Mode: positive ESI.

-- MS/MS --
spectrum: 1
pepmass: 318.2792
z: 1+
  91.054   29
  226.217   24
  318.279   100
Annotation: Likely formula C21H36NO ([M]+, ion C21H36NO+). Class: Benzene and substituted derivatives. tR 490 s.
Candidates for C21H36NO [M]+, with the chance of each: 0.21 CC(=O)CCCCCCCCCC[N+](C)(C)Cc1ccccc1 (in silico) | 0.79 other
Peaks: m/z 318.279 C21H36NO+ precursor | m/z 226.217 C14H28NO+ (loss of C7H8) | m/z 91.054 C7H7+

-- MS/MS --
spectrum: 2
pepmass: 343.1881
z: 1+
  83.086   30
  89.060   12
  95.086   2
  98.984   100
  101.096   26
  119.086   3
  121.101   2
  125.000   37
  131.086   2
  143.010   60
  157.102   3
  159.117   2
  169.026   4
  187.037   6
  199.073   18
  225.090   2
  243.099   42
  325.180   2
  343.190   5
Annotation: Tentatively bis(2-butoxyethyl) 2-hydroxyethyl phosphate, CCCCOCCOP(=O)(OCCO)OCCOCCCC (C14H31O7P, [M+H]+). Class: Organic phosphoric acids and derivatives. tR 490 s.
Candidates for C14H31O7P [M+H]+, with the chance of each: 0.63 bis(2-butoxyethyl) 2-hydroxyethyl phosphate, CCCCOCCOP(=O)(OCCO)OCCOCCCC | 0.05 CCCCOCCOCCOP(=O)(O)OCCOCCCC (in silico) | 0.32 other
Peaks: m/z 343.190 C14H32O7P+ precursor | m/z 243.099 C8H20O6P+ (loss of C6H12O) | m/z 199.073 C6H16O5P+ (loss of C8H16O2) | m/z 187.037 C4H12O6P+ (loss of C10H20O) | m/z 143.010 C2H8O5P+ | m/z 125.000 C2H6O4P+ | m/z 101.096 C6H13O+ | m/z 98.984 H4O4P+ | m/z 89.060 C4H9O2+ | m/z 83.086 C6H11+

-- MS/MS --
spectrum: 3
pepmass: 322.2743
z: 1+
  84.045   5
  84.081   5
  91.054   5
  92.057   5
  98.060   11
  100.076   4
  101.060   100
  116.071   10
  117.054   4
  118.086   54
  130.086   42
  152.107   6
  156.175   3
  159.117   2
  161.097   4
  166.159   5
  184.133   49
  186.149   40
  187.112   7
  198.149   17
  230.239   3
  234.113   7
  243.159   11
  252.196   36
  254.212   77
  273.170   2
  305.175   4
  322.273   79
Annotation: Likely formula C20H35NO2 ([M+H]+, ion C20H36NO2+). tR 494 s.
Peaks: m/z 322.273 C20H36NO2+ precursor | m/z 254.212 C15H28NO2+ (loss of C5H8) | m/z 252.196 C15H26NO2+ (loss of C5H10) | m/z 198.149 C11H20NO2+ (loss of C9H16) | m/z 186.149 C10H20NO2+ (loss of C10H16) | m/z 184.133 C10H18NO2+ (loss of C10H18) | m/z 166.159 C11H20N+ (loss of C9H16O2) | m/z 152.107 C9H14NO+ (loss of C11H22O) | m/z 130.086 C6H12NO2+ (loss of C14H24) | m/z 118.086 C5H12NO2+ | m/z 116.071 C5H10NO2+ | m/z 101.060 C5H9O2+ | m/z 98.060 C5H8NO+ | m/z 91.054 C7H7+ | m/z 84.081 C5H10N+ | m/z 84.045 C4H6NO+

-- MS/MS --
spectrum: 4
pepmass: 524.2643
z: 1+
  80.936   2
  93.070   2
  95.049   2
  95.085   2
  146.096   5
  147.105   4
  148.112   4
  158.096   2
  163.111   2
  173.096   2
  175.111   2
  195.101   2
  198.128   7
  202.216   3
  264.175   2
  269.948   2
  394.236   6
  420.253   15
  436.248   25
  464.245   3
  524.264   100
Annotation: Ion formula probably C30H38NO7+. tR 495 s.
Peaks: m/z 524.264 C30H38NO7+ precursor | m/z 436.248 C27H34NO4+ (loss of C3H4O3) | m/z 420.253 C27H34NO3+ (loss of C3H4O4) | m/z 394.236 C22H34O6+• | m/z 264.175 C19H22N+ | m/z 202.216 C12H28NO+ | m/z 198.128 C14H16N+ | m/z 195.101 C11H15O3+ | m/z 175.111 C12H15O+ | m/z 173.096 C12H13O+ | m/z 163.111 C11H15O+ | m/z 158.096 C11H12N+ | m/z 148.112 C10H14N+ | m/z 147.105 C10H13N+• | m/z 146.096 C10H12N+ | m/z 95.085 C7H11+ | m/z 95.049 C6H7O+ | m/z 93.070 C7H9+

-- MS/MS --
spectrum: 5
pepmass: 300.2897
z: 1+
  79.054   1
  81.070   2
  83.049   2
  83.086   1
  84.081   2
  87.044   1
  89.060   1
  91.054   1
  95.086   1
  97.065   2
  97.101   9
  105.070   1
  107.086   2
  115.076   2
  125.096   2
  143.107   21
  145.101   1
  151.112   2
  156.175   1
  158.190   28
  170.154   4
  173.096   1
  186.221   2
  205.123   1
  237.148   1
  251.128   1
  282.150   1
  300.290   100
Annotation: Likely formula C18H38NO2 ([M]+, ion C18H38NO2+). tR 496 s.
Candidates for C18H38NO2 [M]+, with the chance of each: 0.10 CCCCCCCC[N+](C)(C)CCCCCCCC(=O)O (in silico) | 0.90 other
Peaks: m/z 300.290 C18H38NO2+ precursor | m/z 186.221 C12H28N+ (loss of C6H10O2) | m/z 170.154 C10H20NO+ (loss of C8H18O) | m/z 158.190 C10H24N+ (loss of C8H14O2) | m/z 156.175 C10H22N+ (loss of C8H16O2) | m/z 151.112 C10H15O+ (loss of C8H23NO) | m/z 143.107 C8H15O2+ (loss of C10H23N) | m/z 125.096 C8H13O+ (loss of C10H25NO) | m/z 115.076 C6H11O2+ (loss of C12H27N) | m/z 107.086 C8H11+ (loss of C10H27NO2) | m/z 97.101 C7H13+ | m/z 97.065 C6H9O+ | m/z 84.081 C5H10N+ | m/z 83.049 C5H7O+ | m/z 81.070 C6H9+

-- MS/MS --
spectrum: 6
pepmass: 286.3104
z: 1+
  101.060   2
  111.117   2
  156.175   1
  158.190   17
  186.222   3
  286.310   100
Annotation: Likely formula C18H40NO ([M]+, ion C18H40NO+). tR 497 s.
Candidates for C18H40NO [M]+, with the chance of each: 0.16 CCCCCCCC[N+](C)(C)CCCCCCCCO (in silico) | 0.84 other
Peaks: m/z 286.310 C18H40NO+ precursor | m/z 186.222 C12H28N+ (loss of C6H12O) | m/z 158.190 C10H24N+ (loss of C8H16O) | m/z 111.117 C8H15+ (loss of C10H25NO)

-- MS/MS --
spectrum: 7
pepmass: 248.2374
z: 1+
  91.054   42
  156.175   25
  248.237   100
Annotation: Tentatively Benzyl-dimethyl-octylammonium, CCCCCCCC[N+](C)(C)Cc1ccccc1 (C17H30N, [M]+). Class: Benzene and substituted derivatives. tR 502 s.
Candidates for C17H30N [M]+, with the chance of each: 0.64 Benzyl-dimethyl-octylammonium, CCCCCCCC[N+](C)(C)Cc1ccccc1 | 0.36 other
Peaks: m/z 248.237 C17H30N+ precursor | m/z 156.175 C10H22N+ (loss of C7H8) | m/z 91.054 C7H7+ (loss of C10H23N)

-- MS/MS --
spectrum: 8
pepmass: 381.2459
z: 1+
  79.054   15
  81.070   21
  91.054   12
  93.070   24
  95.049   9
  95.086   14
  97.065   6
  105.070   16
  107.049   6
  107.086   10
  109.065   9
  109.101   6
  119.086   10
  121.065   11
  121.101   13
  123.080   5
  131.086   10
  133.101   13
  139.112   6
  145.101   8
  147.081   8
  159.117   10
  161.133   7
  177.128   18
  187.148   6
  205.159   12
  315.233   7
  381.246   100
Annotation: Ranked ion formulas (unconfirmed): C22H37O3S+ 0.56. Under C22H37O3S+: fragment formulas: 315.233 C21H31O2+, 205.159 C14H21O+, 187.148 C14H19+, 177.128 C12H17O+, 161.133 C12H17+, 159.117 C12H15+, 147.081 C10H11O+, 145.101 C11H13+, 139.112 C9H15O+, 133.101 C10H13+, 131.086 C10H11+, 123.080 C8H11O+, 121.101 C9H13+, 121.065 C8H9O+, 119.086 C9H11+, 109.101 C8H13+, 109.065 C7H9O+, 107.086 C8H11+, 107.049 C7H7O+, 105.070 C8H9+, 97.065 C6H9O+, 95.086 C7H11+, 95.049 C6H7O+, 93.070 C7H9+, 91.054 C7H7+, 81.070 C6H9+, 79.054 C6H7+. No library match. tR 502 s.

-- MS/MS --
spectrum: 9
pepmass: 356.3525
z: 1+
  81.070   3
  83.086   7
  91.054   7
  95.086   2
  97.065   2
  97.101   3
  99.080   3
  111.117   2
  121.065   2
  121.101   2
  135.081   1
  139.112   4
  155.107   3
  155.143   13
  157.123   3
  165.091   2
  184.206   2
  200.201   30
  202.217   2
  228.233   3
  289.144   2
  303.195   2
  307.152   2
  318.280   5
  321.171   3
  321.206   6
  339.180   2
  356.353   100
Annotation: Ion formula probably C22H46NO2+. tR 504 s.
Peaks: m/z 356.353 C22H46NO2+ precursor | m/z 228.233 C14H30NO+ (loss of C8H16O) | m/z 202.217 C12H28NO+ (loss of C10H18O) | m/z 200.201 C12H26NO+ (loss of C10H20O) | m/z 184.206 C12H26N+ (loss of C10H20O2) | m/z 157.123 C9H17O2+ (loss of C13H29N) | m/z 155.143 C10H19O+ | m/z 155.107 C9H15O2+ | m/z 139.112 C9H15O+ | m/z 121.101 C9H13+ | m/z 111.117 C8H15+ | m/z 99.080 C6H11O+ | m/z 97.101 C7H13+ | m/z 97.065 C6H9O+ | m/z 95.086 C7H11+ | m/z 91.054 C7H7+ | m/z 83.086 C6H11+ | m/z 81.070 C6H9+

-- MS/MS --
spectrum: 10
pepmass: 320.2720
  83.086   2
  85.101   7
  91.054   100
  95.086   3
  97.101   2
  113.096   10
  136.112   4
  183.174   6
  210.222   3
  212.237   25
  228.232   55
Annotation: Small ions: 113.096 C7H13O+, 91.054 C7H7+, 85.101 C6H13+. Commonly read as 91.054 (benzyl or tropylium), though other structures fit. Formula: undetermined. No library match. tR 505 s.

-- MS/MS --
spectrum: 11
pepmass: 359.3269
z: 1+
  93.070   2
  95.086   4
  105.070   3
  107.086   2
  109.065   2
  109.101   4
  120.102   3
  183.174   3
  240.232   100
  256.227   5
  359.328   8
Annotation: Tentatively CCCCCCCCCCCC(=O)NCCC[N+](C)(C)CC(O)CO or a related isomer (C20H43N2O3, [M]+). Class: Fatty Acyls. tR 506 s.
Candidates for C20H43N2O3 [M]+, with the chance of each: 0.51 CCCCCCCCCCCC(=O)NCCC[N+](C)(C)CC(O)CO | 0.49 other
Peaks: m/z 359.328 C20H43N2O3+ precursor | m/z 256.227 C15H30NO2+ (loss of C5H13NO) | m/z 240.232 C15H30NO+ (loss of C5H13NO2) | m/z 109.101 C8H13+

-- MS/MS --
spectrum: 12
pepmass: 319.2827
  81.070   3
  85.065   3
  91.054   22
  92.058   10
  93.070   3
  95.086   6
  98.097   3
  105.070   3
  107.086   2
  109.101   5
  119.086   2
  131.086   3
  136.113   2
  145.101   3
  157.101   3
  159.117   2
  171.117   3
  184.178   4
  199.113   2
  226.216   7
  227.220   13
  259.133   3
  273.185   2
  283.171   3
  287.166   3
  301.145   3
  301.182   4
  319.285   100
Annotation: Likely formula C21H36NO ([M]+, ion C21H36NO+). Class: Benzene and substituted derivatives. What was isolated is the M+1 isotope of that ion. tR 508 s.

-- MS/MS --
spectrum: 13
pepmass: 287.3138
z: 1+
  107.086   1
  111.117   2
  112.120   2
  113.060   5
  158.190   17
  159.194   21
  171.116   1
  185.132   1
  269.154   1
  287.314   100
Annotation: Formula: undetermined. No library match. tR 516 s.

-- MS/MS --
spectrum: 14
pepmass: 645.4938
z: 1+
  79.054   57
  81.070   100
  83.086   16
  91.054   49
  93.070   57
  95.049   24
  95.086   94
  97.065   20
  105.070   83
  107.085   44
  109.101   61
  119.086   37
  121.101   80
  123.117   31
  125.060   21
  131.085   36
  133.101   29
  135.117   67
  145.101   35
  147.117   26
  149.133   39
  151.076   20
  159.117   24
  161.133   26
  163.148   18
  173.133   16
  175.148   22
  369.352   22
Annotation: Ion formula probably C36H69O9+. This ion alone may not settle the call. tR 519 s.
Peaks: m/z 175.148 C13H19+ | m/z 173.133 C13H17+ | m/z 163.148 C12H19+ | m/z 161.133 C12H17+ | m/z 159.117 C12H15+ | m/z 151.076 C9H11O2+ | m/z 149.133 C11H17+ | m/z 147.117 C11H15+ | m/z 145.101 C11H13+ | m/z 135.117 C10H15+ | m/z 133.101 C10H13+ | m/z 131.085 C10H11+ | m/z 125.060 C7H9O2+ | m/z 123.117 C9H15+ | m/z 121.101 C9H13+ | m/z 119.086 C9H11+ | m/z 109.101 C8H13+ | m/z 107.085 C8H11+ | m/z 105.070 C8H9+ | m/z 97.065 C6H9O+ | m/z 95.086 C7H11+ | m/z 95.049 C6H7O+ | m/z 93.070 C7H9+ | m/z 91.054 C7H7+ | m/z 83.086 C6H11+ | m/z 81.070 C6H9+ | m/z 79.054 C6H7+

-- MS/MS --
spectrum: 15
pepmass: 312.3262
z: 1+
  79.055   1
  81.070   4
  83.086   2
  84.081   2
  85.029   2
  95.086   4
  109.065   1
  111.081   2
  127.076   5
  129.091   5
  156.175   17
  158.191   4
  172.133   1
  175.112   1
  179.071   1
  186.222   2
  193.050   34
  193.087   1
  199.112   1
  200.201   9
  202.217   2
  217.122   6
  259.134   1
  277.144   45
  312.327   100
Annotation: Ion formula probably C20H42NO+. A better scan would help confirm this. tR 520 s.

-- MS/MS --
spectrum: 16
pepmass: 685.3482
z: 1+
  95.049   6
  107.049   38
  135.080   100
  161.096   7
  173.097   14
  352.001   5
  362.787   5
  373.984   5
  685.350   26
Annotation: Likely formula C40H48N2O8 ([M+H]+, ion C40H49N2O8+). A better scan would help confirm this. tR 522 s.
Candidates for C40H48N2O8 [M+H]+, with the chance of each: 0.17 CC(C)(c1ccc(O)cc1)c1ccc(OCC(O)CNC(=O)CCC(=O)NCC(O)COc2ccc(C(C)(C)c3ccc(O)cc3)cc2)cc1 (in silico) | 0.83 other
Peaks: m/z 685.350 C40H49N2O8+ precursor | m/z 173.097 C12H13O+ | m/z 161.096 C11H13O+ | m/z 135.080 C9H11O+ | m/z 107.049 C7H7O+ | m/z 95.049 C6H7O+

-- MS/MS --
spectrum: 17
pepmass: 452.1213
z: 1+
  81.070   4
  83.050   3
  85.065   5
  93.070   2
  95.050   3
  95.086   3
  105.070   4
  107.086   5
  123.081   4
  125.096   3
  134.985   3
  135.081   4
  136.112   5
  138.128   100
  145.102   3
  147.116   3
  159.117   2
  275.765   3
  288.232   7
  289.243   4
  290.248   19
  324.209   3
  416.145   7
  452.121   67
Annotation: Small ions: 138.128 C9H16N+, 136.112 C9H14N+, 85.065 C5H9O+. Formula: undetermined. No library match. tR 523 s.

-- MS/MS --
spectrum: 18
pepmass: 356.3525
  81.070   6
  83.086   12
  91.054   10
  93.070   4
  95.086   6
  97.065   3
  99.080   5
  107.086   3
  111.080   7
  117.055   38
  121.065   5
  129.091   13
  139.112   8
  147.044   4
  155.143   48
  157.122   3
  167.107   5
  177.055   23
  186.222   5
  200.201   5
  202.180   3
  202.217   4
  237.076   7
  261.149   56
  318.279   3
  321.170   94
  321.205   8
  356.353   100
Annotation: Ion formula probably C22H46NO2+. A better scan would help confirm this. Much of the strong signal is not assigned to this ion. tR 529 s.

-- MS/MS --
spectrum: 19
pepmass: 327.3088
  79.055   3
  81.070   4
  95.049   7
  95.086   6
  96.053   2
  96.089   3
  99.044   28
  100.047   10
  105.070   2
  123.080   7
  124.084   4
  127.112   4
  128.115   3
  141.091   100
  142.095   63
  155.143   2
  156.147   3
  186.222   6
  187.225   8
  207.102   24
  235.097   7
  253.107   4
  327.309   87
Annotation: Ion formula C20H40NO2+; adduct and structure open. What was isolated is the M+1 isotope of that ion. tR 529 s.

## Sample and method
Source given for the study: environmental samples
Instrument: Q Exactive
Material: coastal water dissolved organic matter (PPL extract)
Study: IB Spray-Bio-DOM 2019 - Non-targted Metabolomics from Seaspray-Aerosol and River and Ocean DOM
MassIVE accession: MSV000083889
